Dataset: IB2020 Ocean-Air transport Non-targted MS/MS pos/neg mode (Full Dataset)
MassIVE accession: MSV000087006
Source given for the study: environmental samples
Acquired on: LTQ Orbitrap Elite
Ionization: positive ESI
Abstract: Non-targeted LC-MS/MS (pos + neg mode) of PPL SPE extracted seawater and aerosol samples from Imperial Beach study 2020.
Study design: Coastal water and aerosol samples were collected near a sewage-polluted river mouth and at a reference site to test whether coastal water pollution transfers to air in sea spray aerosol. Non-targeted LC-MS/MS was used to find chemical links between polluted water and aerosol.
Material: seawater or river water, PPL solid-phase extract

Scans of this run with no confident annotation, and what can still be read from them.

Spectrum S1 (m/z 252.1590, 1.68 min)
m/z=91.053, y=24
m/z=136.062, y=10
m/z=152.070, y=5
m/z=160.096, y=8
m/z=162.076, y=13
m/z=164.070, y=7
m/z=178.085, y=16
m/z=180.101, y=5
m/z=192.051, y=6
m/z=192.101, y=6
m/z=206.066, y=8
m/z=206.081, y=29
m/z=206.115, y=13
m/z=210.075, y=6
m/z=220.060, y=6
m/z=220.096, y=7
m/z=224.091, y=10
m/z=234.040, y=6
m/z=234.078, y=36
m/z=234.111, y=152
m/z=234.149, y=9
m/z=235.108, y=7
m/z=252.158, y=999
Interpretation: Fragments with one fitting formula: 91.053 C7H7+. Possible markers: 91.053 (benzyl or tropylium).

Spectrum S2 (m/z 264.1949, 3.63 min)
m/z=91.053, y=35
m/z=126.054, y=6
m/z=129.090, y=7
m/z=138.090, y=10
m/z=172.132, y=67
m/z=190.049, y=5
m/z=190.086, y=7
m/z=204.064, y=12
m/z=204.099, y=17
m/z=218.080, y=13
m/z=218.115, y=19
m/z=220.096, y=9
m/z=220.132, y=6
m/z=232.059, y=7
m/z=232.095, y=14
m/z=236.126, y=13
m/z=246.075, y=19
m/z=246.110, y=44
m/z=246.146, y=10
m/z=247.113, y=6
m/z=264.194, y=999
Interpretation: Tentative composition C16H26NO2+.

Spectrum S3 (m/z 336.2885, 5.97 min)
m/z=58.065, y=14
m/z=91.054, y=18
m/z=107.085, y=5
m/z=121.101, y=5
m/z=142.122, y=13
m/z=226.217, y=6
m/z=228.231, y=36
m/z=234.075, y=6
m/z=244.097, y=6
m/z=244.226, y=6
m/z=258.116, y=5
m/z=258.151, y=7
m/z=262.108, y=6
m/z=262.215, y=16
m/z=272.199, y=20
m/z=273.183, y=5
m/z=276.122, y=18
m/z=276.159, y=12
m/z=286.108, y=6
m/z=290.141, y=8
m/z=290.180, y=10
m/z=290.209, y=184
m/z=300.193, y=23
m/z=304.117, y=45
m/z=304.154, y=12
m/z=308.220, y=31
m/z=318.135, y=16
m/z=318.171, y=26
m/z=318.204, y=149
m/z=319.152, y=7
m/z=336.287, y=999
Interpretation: C21H38NO2+; most likely C21H37NO2 as [M+H]+. No structure assigned.

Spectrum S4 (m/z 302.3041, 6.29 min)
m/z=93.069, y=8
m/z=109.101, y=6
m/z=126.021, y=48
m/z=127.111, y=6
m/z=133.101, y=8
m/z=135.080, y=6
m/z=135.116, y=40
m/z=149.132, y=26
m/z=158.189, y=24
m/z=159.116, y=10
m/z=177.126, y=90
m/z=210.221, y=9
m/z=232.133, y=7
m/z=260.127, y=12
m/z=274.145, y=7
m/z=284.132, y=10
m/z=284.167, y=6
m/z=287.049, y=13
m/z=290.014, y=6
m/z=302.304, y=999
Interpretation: Tentative composition C18H40NO2+.

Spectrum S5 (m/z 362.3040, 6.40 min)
m/z=71.048, y=11, annotation=C4H7O+
m/z=91.054, y=39, annotation=C7H7+
m/z=95.084, y=10, annotation=C7H11+
m/z=97.064, y=22, annotation=C6H9O+
m/z=107.085, y=10, annotation=C8H11+
m/z=109.100, y=15, annotation=C8H13+
m/z=111.080, y=10, annotation=C7H11O+
m/z=121.100, y=15, annotation=C9H13+
m/z=127.110, y=15, annotation=C8H15O+
m/z=135.116, y=14, annotation=C10H15+
m/z=136.111, y=21, annotation=C9H14N+
m/z=153.127, y=18, annotation=C10H17O+
m/z=163.068, y=15
m/z=167.142, y=48, annotation=C11H19O+
m/z=172.095, y=21
m/z=189.103, y=29
m/z=191.178, y=21, annotation=C14H23+
m/z=195.137, y=65, annotation=C12H19O2+
m/z=209.189, y=47, annotation=C14H25O+
m/z=227.163, y=73
m/z=227.201, y=37
m/z=254.246, y=53, annotation=C16H32NO+
m/z=270.206, y=28
m/z=270.241, y=71, annotation=C16H32NO2+
m/z=288.161, y=11
m/z=298.148, y=9
m/z=302.140, y=17
m/z=312.160, y=9
m/z=316.156, y=10
m/z=316.192, y=11
m/z=326.302, y=15
m/z=330.132, y=19
m/z=330.168, y=22
m/z=344.150, y=17
m/z=344.184, y=28
m/z=362.301, y=999, annotation=C23H40NO2+ precursor
Interpretation: Tentative composition C23H40NO2+.

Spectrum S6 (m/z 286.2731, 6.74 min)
m/z=101.059, y=14, annotation=C5H9O2+
m/z=158.189, y=11, annotation=C10H24N+
m/z=186.221, y=24, annotation=C12H28N+
m/z=286.272, y=999, annotation=C17H36NO2+ precursor
Interpretation: C17H36NO2+; most likely C17H36NO2 as [M]+. No structure assigned. Class: Fatty Acyls.
Ranked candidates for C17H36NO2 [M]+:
  CCCCCCCCCC[N+](C)(C)CCCCC(=O)O (in silico) (19%)
  not listed (81%)

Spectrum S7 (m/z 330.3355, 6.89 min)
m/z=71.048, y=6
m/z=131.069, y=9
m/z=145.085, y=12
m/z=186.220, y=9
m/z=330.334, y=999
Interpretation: Tentative composition C20H44NO2+.

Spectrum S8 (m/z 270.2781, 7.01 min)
m/z=85.064, y=412, annotation=C5H9O+
m/z=86.067, y=10
m/z=186.220, y=373, annotation=C12H28N+
m/z=187.224, y=27
m/z=270.277, y=999, annotation=C17H36NO+ precursor
Interpretation: C17H36NO+; most likely C17H35NO as [M+H]+. No structure assigned.

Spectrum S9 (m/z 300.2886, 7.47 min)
m/z=115.074, y=130, annotation=C6H11O2+
m/z=116.078, y=8
m/z=300.288, y=999, annotation=C18H38NO2+ precursor
Interpretation: Composition C18H38NO2+; not identified further.

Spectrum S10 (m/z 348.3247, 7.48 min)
m/z=58.065, y=7, annotation=C3H8N+
m/z=91.054, y=104, annotation=C7H7+
m/z=92.057, y=6
m/z=136.111, y=17, annotation=C9H14N+
m/z=240.267, y=10, annotation=C16H34N+
m/z=256.226, y=122
m/z=256.262, y=89, annotation=C16H34NO+
m/z=257.229, y=18
m/z=257.265, y=15
m/z=348.324, y=999, annotation=C23H42NO+ precursor
Interpretation: C23H42NO+; most likely C23H42NO as [M]+. No structure assigned. Class: Benzene and substituted derivatives.
Ranked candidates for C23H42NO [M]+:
  CCCCCCCCCCCCC(O)C[N+](C)(C)Cc1ccccc1 (in silico) (7%)
  CCCCCCCCCCCCCC(O)[N+](C)(C)Cc1ccccc1 (in silico) (4%)
  benzyl-(1-hydroxytetradecan-2-yl)-dimethylazanium, CCCCCCCCCCCCC(CO)[N+](C)(C)Cc1ccccc1 (3%)
  C[N+](C)(CCCCCCCCCCCCCCO)Cc1ccccc1 (in silico) (3%)
  not listed (83%)

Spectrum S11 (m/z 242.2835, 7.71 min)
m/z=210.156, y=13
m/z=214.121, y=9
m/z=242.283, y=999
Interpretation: Composition C16H36N+; not identified further. This scan alone may not settle the call.

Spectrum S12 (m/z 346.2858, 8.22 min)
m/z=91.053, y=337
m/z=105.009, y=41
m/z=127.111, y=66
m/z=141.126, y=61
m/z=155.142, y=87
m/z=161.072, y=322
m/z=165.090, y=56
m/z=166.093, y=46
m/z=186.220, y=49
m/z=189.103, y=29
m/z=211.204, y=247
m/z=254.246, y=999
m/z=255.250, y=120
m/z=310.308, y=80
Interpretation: Formula candidates: C20H41ClNO+, score 0.11. Fragments with one fitting formula: 155.142 C10H19O+, 141.126 C9H17O+, 127.111 C8H15O+, 91.053 C7H7+. Possible markers: 91.053 (benzyl or tropylium).

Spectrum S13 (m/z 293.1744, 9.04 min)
m/z=57.070, y=56, annotation=C4H9+
m/z=95.085, y=97, annotation=C7H11+
m/z=107.085, y=75, annotation=C8H11+
m/z=109.100, y=71, annotation=C8H13+
m/z=121.100, y=77, annotation=C9H13+
m/z=151.111, y=82, annotation=C10H15O+
m/z=159.116, y=67, annotation=C12H15+
m/z=161.095, y=59, annotation=C11H13O+
m/z=167.107, y=55
m/z=173.094, y=64, annotation=C12H13O+
m/z=181.048, y=224, annotation=C9H9O4+
m/z=191.105, y=74, annotation=C12H15O2+
m/z=205.121, y=62, annotation=C13H17O2+
m/z=209.116, y=449, annotation=C12H17O3+
m/z=209.132, y=60, annotation=C16H17+
m/z=215.142, y=82, annotation=C15H19O+
m/z=219.099, y=128, annotation=C13H15O3+
m/z=219.137, y=91, annotation=C14H19O2+
m/z=229.121, y=78, annotation=C15H17O2+
m/z=233.115, y=59, annotation=C14H17O3+
m/z=233.131, y=123
m/z=233.152, y=97, annotation=C15H21O2+
m/z=237.110, y=987, annotation=C13H17O4+
m/z=247.168, y=107
m/z=247.203, y=56
m/z=251.141, y=73
m/z=257.187, y=60
m/z=261.147, y=476, annotation=C16H21O3+
m/z=261.185, y=58
m/z=265.123, y=63
m/z=265.157, y=103
m/z=265.176, y=153
m/z=273.031, y=61
m/z=275.158, y=155
m/z=275.200, y=204
m/z=293.172, y=999, annotation=C17H25O4+ precursor
Interpretation: C17H25O4+; most likely C17H24O4 as [M+H]+. No structure assigned.

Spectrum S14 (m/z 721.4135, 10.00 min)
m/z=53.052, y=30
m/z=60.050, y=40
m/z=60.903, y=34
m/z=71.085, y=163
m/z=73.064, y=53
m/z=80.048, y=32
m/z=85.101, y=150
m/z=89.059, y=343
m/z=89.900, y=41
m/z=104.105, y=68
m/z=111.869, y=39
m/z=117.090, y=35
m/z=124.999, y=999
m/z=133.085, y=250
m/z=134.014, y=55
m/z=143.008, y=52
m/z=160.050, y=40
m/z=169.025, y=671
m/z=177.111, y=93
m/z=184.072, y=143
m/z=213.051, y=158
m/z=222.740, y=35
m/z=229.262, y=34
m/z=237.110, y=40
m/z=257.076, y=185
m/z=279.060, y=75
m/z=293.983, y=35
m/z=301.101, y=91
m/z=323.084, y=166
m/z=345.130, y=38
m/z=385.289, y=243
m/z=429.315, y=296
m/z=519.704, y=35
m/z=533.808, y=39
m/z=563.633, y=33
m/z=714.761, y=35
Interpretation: Fragments with one fitting formula: 133.085 C6H13O3+, 89.059 C4H9O2+, 85.101 C6H13+, 73.064 C4H9O+, 71.085 C5H11+. Possible markers: 133.085 (polyethylene glycol unit), 89.059 (polyethylene glycol unit).
